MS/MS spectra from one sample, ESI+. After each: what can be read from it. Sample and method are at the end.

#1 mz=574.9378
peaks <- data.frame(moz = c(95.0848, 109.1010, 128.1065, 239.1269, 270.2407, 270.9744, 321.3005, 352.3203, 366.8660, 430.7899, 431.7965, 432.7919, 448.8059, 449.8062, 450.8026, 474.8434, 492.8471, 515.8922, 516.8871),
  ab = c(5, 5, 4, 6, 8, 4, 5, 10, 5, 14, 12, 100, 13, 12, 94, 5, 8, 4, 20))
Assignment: Likely inorganic or metal-containing ion. Estimated probability 0.80. Retention time: 4696 s.

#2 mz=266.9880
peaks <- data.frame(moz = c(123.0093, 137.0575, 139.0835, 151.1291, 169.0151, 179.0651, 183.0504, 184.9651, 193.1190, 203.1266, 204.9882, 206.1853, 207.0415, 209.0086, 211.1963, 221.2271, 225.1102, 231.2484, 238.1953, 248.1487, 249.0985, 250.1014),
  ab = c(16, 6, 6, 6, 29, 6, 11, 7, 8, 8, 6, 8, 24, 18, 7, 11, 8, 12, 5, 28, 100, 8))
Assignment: Likely inorganic or metal-containing ion. A better scan would help confirm this. Estimated probability 0.78. Retention time: 4701 s.

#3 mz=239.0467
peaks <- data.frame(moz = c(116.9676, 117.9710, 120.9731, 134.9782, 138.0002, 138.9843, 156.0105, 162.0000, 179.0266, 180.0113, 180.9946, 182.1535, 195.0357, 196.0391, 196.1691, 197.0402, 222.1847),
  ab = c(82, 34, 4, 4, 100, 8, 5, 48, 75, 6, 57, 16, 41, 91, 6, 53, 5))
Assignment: Likely inorganic or metal-containing ion. A better scan would help confirm this. Estimated probability 0.78. Retention time: 4704 s.

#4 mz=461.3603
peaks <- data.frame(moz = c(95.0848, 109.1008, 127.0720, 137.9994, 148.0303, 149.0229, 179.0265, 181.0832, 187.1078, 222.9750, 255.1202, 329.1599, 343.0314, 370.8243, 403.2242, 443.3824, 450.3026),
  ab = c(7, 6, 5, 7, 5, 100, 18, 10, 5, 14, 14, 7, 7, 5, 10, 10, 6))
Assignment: Ion C29H49O4+, likely [M+H]+ of C29H48O4; structure open. Class: Benzene and substituted derivatives. Estimated probability 0.81. Retention time: 4705 s.
Assigned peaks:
149.0229 = C8H5O3+
109.1008 = C8H13+
95.0848 = C7H11+
Chance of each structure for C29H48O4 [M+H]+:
1-O-decyl 2-O-undecyl benzene-1,2-dicarboxylate, CCCCCCCCCCCOC(=O)c1ccccc1C(=O)OCCCCCCCCCC: 0.15
2-henicosoxycarbonylbenzoic acid, CCCCCCCCCCCCCCCCCCCCCOC(=O)c1ccccc1C(=O)O: 0.05
1-O-octyl 2-O-tridecyl benzene-1,2-dicarboxylate, CCCCCCCCCCCCCOC(=O)c1ccccc1C(=O)OCCCCCCCC: 0.04
not listed: 0.76

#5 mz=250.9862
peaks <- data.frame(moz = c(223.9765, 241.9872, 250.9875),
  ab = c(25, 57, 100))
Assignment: Likely inorganic or metal-containing ion. Estimated probability 0.80. Retention time: 4707 s.

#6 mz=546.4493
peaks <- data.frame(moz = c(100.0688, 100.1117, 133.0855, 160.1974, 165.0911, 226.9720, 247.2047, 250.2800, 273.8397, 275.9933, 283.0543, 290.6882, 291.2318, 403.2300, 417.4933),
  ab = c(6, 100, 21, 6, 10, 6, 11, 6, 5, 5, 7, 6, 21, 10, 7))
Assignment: Tentative composition C34H60NO4+. A better scan would help confirm this. Estimated probability 0.78. Retention time: 4711 s.
Assigned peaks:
291.2318 = C19H31O2+
247.2047 = C17H27O+
165.0911 = C10H13O2+
100.1117 = C6H14N+

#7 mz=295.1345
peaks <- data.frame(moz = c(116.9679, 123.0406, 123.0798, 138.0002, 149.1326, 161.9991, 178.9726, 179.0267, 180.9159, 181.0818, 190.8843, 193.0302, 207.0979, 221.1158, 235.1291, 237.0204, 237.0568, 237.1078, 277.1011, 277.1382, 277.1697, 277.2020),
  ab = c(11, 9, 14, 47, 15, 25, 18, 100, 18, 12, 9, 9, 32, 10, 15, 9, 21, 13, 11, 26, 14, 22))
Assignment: Small ions: 149.1326 C11H17+. Retention time: 4719 s.

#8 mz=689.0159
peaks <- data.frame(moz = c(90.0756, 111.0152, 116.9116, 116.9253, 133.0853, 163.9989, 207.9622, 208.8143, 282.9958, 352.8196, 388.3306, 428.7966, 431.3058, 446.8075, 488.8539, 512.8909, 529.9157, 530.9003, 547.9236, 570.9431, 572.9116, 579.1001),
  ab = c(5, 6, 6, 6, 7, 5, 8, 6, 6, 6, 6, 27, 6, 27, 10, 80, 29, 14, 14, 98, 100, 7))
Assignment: Likely inorganic or metal-containing ion. Estimated probability 0.80. Retention time: 4722 s.

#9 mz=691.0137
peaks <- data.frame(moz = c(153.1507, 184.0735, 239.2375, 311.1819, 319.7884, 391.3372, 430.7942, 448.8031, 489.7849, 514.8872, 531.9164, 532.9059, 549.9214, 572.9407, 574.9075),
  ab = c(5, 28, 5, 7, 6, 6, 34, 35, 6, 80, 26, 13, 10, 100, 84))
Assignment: Likely inorganic or metal-containing ion. Estimated probability 0.80. Retention time: 4739 s.

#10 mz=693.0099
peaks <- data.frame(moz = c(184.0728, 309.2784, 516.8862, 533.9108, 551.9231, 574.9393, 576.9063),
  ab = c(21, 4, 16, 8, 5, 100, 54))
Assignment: Likely inorganic or metal-containing ion. Estimated probability 0.80. Retention time: 4747 s.

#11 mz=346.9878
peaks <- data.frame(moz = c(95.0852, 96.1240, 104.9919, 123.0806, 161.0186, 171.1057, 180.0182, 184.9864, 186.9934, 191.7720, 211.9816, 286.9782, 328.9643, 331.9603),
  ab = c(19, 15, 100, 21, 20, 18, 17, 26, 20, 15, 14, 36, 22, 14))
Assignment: Small ions: 123.0806 C8H11O+, 95.0852 C7H11+. Retention time: 4759 s.

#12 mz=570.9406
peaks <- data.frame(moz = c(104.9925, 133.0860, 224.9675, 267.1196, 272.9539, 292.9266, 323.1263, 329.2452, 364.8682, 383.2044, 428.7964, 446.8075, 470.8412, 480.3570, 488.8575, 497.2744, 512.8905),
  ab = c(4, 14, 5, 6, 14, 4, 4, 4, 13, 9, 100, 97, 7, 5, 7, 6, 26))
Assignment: Likely inorganic or metal-containing ion. Estimated probability 0.80. Retention time: 4765 s.

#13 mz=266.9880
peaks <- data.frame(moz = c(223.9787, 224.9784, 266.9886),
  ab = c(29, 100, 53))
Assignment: Likely inorganic or metal-containing ion. Estimated probability 0.80. Retention time: 4769 s.

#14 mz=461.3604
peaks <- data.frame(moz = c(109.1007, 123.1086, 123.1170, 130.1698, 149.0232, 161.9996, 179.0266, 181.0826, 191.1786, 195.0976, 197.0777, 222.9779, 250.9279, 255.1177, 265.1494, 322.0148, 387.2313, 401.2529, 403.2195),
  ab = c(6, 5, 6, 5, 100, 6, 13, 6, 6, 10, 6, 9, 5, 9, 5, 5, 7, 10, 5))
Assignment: Tentative composition C29H49O4+. Estimated probability 0.72. Retention time: 4774 s.
Assigned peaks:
191.1786 = C14H23+
149.0232 = C8H5O3+
123.1170 = C9H15+
109.1007 = C8H13+
Chance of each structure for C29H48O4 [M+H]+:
1-O-decyl 2-O-undecyl benzene-1,2-dicarboxylate, CCCCCCCCCCCOC(=O)c1ccccc1C(=O)OCCCCCCCCCC: 0.11
2-henicosoxycarbonylbenzoic acid, CCCCCCCCCCCCCCCCCCCCCOC(=O)c1ccccc1C(=O)O: 0.04
not listed: 0.85

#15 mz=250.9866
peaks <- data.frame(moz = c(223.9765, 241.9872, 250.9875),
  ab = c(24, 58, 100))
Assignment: Likely inorganic or metal-containing ion. Estimated probability 0.80. Retention time: 4778 s.

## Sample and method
Species: Homo sapiens
Mass spectrometer: LTQ Orbitrap Velos
Sample metadata: method: lipidomics, positive mode; material: Calu-3 2B4 cells; time: 3 hours; treatment: MERS-CoV delta16 mutant infection
Title: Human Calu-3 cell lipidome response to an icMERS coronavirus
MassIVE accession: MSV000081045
